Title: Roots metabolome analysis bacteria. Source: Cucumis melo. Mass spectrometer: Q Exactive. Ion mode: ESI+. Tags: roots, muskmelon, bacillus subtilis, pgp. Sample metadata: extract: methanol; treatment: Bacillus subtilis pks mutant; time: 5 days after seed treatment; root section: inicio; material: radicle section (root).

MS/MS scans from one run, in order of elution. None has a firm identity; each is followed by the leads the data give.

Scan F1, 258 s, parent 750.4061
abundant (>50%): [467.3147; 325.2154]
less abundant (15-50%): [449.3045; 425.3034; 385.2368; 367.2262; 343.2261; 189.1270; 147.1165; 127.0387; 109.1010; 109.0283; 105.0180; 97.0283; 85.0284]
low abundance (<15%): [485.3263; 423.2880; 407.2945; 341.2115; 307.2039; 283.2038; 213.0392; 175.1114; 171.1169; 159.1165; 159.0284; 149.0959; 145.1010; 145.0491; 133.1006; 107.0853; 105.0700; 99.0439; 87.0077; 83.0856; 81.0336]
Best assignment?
Ion C39H60NO13+, likely [M+NH4]+ of C39H56O13; structure open. Confidence 0.81.
Assigned peaks: 81.0336 C5H5O+; 83.0856 C6H11+; 85.0284 C4H5O2+; 87.0077 C3H3O3+; 97.0283 C5H5O2+; 99.0439 C5H7O2+; 105.0180 C3H5O4+; 105.0700 C8H9+; 107.0853 C8H11+; 109.0283 C6H5O2+; 109.1010 C8H13+; 127.0387 C6H7O3+; 133.1006 C10H13+; 145.0491 C6H9O4+; 145.1010 C11H13+; 147.1165 C11H15+; 149.0959 C10H13O+; 159.0284 C6H7O5+; 159.1165 C12H15+; 171.1169 C13H15+; 175.1114 C12H15O+; 189.1270 C13H17O+; 213.0392 C9H9O6+; 283.2038 C20H27O+; 307.2039 C22H27O+; 325.2154 C22H29O2+; 341.2115 C22H29O3+; 343.2261 C22H31O3+; 367.2262 C24H31O3+; 385.2368 C24H33O4+; 407.2945 C28H39O2+; 423.2880 C28H39O3+; 425.3034 C28H41O3+; 449.3045 C30H41O3+; 467.3147 C30H43O4+; 485.3263 C30H45O5+
Ranked candidates for C39H56O13 [M+NH4]+: 0.17 CC(C)=CC1CC(C)(O)C2C(CC3(C)C4CC=C5C(CC(OC6OC(COC(=O)CC(=O)O)C(O)C(O)C6O)C(=O)C5(C)C)C4(C)C(=O)CC23C)O1 (in silico); 0.83 something else

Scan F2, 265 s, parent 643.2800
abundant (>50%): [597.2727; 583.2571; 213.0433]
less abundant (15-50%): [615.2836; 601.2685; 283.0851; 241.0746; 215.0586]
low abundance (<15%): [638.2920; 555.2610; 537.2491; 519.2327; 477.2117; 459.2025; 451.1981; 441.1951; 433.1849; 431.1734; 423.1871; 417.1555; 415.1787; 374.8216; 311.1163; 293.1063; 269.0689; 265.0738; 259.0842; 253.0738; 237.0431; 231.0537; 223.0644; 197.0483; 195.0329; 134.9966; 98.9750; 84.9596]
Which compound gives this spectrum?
Mass differences fit CO to 615.2836, C2H2O to 601.2685, CH2O2 to 597.2727, C2H4O2 to 583.2571. Formula candidates: C31H49O10P2+, score 0.09. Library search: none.

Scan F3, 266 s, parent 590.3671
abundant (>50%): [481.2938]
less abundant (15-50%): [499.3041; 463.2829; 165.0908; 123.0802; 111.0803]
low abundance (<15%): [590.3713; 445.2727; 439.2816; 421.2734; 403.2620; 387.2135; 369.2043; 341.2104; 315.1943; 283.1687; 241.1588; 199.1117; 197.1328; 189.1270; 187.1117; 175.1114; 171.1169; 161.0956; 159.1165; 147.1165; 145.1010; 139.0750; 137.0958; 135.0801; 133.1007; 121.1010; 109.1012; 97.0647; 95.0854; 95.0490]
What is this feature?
Tentatively CCC(=O)OC(C)(C)C=CC(=O)C(C)(O)C1C(O)CC2(C)C3CC=C4C(CC(O)C(=O)C4(C)C)C3(C)C(=O)CC12C (C33H48O8, [M+NH4]+). Likely class: Steroids and steroid derivatives. Confidence 0.62.
Assigned peaks: 95.0490 C6H7O+; 95.0854 C7H11+; 97.0647 C6H9O+; 109.1012 C8H13+; 111.0803 C7H11O+; 121.1010 C9H13+; 123.0802 C8H11O+; 133.1007 C10H13+; 135.0801 C9H11O+; 137.0958 C9H13O+; 139.0750 C8H11O2+; 145.1010 C11H13+; 147.1165 C11H15+; 159.1165 C12H15+; 161.0956 C11H13O+; 165.0908 C10H13O2+; 171.1169 C13H15+; 175.1114 C12H15O+; 187.1117 C13H15O+; 189.1270 C13H17O+; 197.1328 C15H17+; 199.1117 C14H15O+; 241.1588 C17H21O+; 283.1687 C19H23O2+; 315.1943 C20H27O3+; 341.2104 C22H29O3+; 369.2043 C23H29O4+; 439.2816 C28H39O4+; 445.2727 C30H37O3+; 463.2829 C30H39O4+; 481.2938 C30H41O5+; 499.3041 C30H43O6+ (C3H9NO2 lost); 590.3713 C33H52NO8+ precursor
Ranked candidates for C33H48O8 [M+NH4]+: 0.62 CCC(=O)OC(C)(C)C=CC(=O)C(C)(O)C1C(O)CC2(C)C3CC=C4C(CC(O)C(=O)C4(C)C)C3(C)C(=O)CC12C; 0.38 something else

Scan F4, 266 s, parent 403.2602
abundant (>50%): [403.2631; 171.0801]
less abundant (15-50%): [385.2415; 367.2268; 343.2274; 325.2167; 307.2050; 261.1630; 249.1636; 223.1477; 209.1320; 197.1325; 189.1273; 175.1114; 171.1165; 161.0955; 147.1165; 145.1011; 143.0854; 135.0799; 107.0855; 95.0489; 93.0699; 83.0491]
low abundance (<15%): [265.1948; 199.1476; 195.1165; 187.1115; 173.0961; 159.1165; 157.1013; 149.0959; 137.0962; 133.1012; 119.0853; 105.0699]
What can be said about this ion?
Ion formula probably C28H35O2+. Another ion of the same compound would help confirm this. Confidence 0.52.
Assigned peaks: 83.0491 C5H7O+; 93.0699 C7H9+; 95.0489 C6H7O+; 105.0699 C8H9+; 107.0855 C8H11+; 119.0853 C9H11+; 133.1012 C10H13+; 135.0799 C9H11O+; 137.0962 C9H13O+; 143.0854 C11H11+; 145.1011 C11H13+; 147.1165 C11H15+; 149.0959 C10H13O+; 157.1013 C12H13+; 159.1165 C12H15+; 161.0955 C11H13O+; 171.0801 C12H11O+; 171.1165 C13H15+; 173.0961 C12H13O+; 175.1114 C12H15O+; 187.1115 C13H15O+; 189.1273 C13H17O+; 195.1165 C15H15+; 197.1325 C15H17+; 199.1476 C15H19+; 209.1320 C16H17+; 223.1477 C17H19+; 249.1636 C19H21+; 261.1630 C20H21+; 265.1948 C20H25+; 307.2050 C22H27O+ (C6H8O lost); 325.2167 C22H29O2+ (C6H6 lost); 403.2631 C28H35O2+ precursor

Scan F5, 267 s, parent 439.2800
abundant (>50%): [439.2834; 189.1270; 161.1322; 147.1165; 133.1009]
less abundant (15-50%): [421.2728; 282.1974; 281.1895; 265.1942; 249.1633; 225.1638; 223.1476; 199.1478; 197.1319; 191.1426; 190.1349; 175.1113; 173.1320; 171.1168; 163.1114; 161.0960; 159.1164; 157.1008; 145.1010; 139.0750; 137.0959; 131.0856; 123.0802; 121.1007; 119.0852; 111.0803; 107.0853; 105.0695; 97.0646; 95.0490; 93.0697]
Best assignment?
By mass alone: 173.1320 C13H17+, 171.1168 C13H15+, 161.1322 C12H17+, 159.1164 C12H15+, 157.1008 C12H13+, 147.1165 C11H15+, 145.1010 C11H13+, 137.0959 C9H13O+, 133.1009 C10H13+, 131.0856 C10H11+, 123.0802 C8H11O+, 121.1007 C9H13+, 119.0852 C9H11+, 111.0803 C7H11O+, 107.0853 C8H11+, 105.0695 C8H9+, 97.0646 C6H9O+, 95.0490 C6H7O+, 93.0697 C7H9+. Formula candidates: C21H44O7P+, score 0.41. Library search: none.

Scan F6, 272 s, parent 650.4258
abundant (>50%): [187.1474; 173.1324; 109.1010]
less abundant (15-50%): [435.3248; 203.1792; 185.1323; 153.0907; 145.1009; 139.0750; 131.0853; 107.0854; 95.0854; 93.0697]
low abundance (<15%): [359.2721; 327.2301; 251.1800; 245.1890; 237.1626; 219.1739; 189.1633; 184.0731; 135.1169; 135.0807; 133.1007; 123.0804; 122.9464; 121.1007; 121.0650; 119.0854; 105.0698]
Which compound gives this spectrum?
Ion C36H60NO9+, likely [M+NH4]+ of C36H56O9; structure open. Likely class: Prenol lipids. Confidence 0.84.
Assigned peaks: 93.0697 C7H9+; 95.0854 C7H11+; 105.0698 C8H9+; 107.0854 C8H11+; 109.1010 C8H13+; 119.0854 C9H11+; 121.0650 C8H9O+; 121.1007 C9H13+; 123.0804 C8H11O+; 131.0853 C10H11+; 133.1007 C10H13+; 135.0807 C9H11O+; 135.1169 C10H15+; 139.0750 C8H11O2+; 145.1009 C11H13+; 153.0907 C9H13O2+; 173.1324 C13H17+; 185.1323 C14H17+; 187.1474 C14H19+; 189.1633 C14H21+; 203.1792 C15H23+; 219.1739 C15H23O+; 237.1626 C18H21+; 245.1890 C17H25O+; 251.1800 C19H23+; 327.2301 C22H31O2+

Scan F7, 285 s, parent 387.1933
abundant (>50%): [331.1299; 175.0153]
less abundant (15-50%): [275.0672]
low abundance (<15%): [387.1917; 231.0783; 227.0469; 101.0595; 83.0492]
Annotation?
Ion formula probably C21H27N2O5+. Confidence 0.75.
Assigned peaks: 83.0492 C5H7O+; 101.0595 C5H9O2+; 275.0672 C13H11N2O5+; 331.1299 C17H19N2O5+ (C4H8 lost); 387.1917 C21H27N2O5+ precursor

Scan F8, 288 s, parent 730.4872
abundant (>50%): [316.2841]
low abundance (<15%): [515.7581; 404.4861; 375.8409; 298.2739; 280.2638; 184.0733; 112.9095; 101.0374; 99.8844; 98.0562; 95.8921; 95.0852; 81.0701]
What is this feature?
Formula candidates: C42H68NO9+, score 0.52. Top candidate: [M+H]+ of C42H67NO9. If C42H68NO9+: fragment formulas: 316.2841 C18H38NO3+, 298.2739 C18H36NO2+, 280.2638 C18H34NO+. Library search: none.

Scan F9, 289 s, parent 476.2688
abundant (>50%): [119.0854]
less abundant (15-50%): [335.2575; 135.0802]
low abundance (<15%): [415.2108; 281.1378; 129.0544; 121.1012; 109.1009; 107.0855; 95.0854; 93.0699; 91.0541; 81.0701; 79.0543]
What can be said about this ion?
By mass alone: 135.0802 C9H11O+, 119.0854 C9H11+, 107.0855 C8H11+, 81.0701 C6H9+. Formula candidates: C23H44NO5P2+, score 0.20. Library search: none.

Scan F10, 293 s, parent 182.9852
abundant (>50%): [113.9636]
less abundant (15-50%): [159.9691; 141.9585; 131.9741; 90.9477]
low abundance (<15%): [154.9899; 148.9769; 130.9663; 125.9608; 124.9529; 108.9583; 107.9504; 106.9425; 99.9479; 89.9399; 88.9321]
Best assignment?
Reads as iron adduct ion (FeC5H7N2O2+). Confidence 0.91.

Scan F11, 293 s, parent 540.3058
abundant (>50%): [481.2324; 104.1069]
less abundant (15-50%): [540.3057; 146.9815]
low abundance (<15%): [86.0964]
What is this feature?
Ion C26H48NNaO7P+, likely [M+Na]+ of C26H48NO7P; structure open. Likely class: Glycerophospholipids. A better scan would help confirm this. Confidence 0.93.
Assigned peaks: 86.0964 C5H12N+; 104.1069 C5H14NO+; 146.9815 C2H5NaO4P+; 481.2324 C23H39NaO7P+ (C3H9N lost); 540.3057 C26H48NNaO7P+ precursor

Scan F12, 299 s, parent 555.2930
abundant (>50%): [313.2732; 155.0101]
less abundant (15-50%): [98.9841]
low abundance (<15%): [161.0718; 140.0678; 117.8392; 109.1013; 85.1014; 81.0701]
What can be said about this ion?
A weak lead: LPI 16:0, C25H49O12P, [M+H-H2O]+. Confidence 0.63.
Assigned peaks: 81.0701 C6H9+; 85.1014 C6H13+; 98.9841 H4O4P+; 109.1013 C8H13+; 155.0101 C3H8O5P+; 313.2732 C19H37O3+

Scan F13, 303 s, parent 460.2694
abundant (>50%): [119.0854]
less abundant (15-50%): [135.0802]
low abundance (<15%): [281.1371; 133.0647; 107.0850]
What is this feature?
Ion C26H38NO6+, likely [M+NH4]+ of C26H34O6; structure open. A better scan would help confirm this. Confidence 0.75.
Assigned peaks: 107.0850 C8H11+; 119.0854 C9H11+; 133.0647 C9H9O+; 135.0802 C9H11O+

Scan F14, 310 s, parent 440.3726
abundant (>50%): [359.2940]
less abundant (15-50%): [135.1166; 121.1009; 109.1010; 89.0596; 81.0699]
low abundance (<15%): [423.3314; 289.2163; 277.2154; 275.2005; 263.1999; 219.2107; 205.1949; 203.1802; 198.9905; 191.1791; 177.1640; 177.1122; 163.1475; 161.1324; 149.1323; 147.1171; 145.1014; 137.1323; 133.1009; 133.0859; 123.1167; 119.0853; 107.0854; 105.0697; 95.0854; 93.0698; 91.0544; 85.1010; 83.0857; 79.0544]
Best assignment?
By mass alone: 163.1475 C12H19+, 161.1324 C12H17+, 149.1323 C11H17+, 147.1171 C11H15+, 137.1323 C10H17+, 135.1166 C10H15+, 133.1009 C10H13+, 133.0859 C6H13O3+, 123.1167 C9H15+, 121.1009 C9H13+, 119.0853 C9H11+, 109.1010 C8H13+, 107.0854 C8H11+, 105.0697 C8H9+, 95.0854 C7H11+, 93.0698 C7H9+, 89.0596 C4H9O2+, 85.1010 C6H13+, 81.0699 C6H9+, 79.0544 C6H7+. Possible markers: 89.0596 (polyethylene glycol unit). No formula scored well. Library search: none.

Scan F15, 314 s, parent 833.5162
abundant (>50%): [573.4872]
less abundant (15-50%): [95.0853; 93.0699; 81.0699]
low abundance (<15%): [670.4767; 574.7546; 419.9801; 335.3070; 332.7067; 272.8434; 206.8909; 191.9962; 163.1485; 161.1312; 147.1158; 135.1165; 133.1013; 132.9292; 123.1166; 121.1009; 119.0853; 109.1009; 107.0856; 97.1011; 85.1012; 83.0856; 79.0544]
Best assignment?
A weak lead: PI 34:3, C43H77O13P, [M+H]+. Confidence 0.52.
Assigned peaks: 79.0544 C6H7+; 81.0699 C6H9+; 83.0856 C6H11+; 85.1012 C6H13+; 93.0699 C7H9+; 95.0853 C7H11+; 107.0856 C8H11+; 109.1009 C8H13+; 121.1009 C9H13+; 123.1166 C9H15+; 135.1165 C10H15+; 573.4872 C37H65O4+

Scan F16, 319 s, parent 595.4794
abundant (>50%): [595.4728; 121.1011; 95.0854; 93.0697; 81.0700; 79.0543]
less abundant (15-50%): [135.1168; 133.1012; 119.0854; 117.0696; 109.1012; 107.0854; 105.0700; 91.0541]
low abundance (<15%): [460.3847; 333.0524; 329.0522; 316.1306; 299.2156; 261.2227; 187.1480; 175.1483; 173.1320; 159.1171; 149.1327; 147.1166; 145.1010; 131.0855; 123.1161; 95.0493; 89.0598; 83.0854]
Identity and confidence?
By mass alone: 159.1171 C12H15+, 149.1327 C11H17+, 147.1166 C11H15+, 145.1010 C11H13+, 135.1168 C10H15+, 133.1012 C10H13+, 131.0855 C10H11+, 123.1161 C9H15+, 121.1011 C9H13+, 119.0854 C9H11+, 117.0696 C9H9+, 109.1012 C8H13+, 107.0854 C8H11+, 105.0700 C8H9+, 95.0854 C7H11+, 95.0493 C6H7O+, 93.0697 C7H9+, 91.0541 C7H7+, 89.0598 C4H9O2+, 83.0854 C6H11+, 81.0700 C6H9+, 79.0543 C6H7+. Possible markers: 91.0541 (benzyl or tropylium). Formula candidates: C33H63N4O5+, score 0.11. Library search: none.
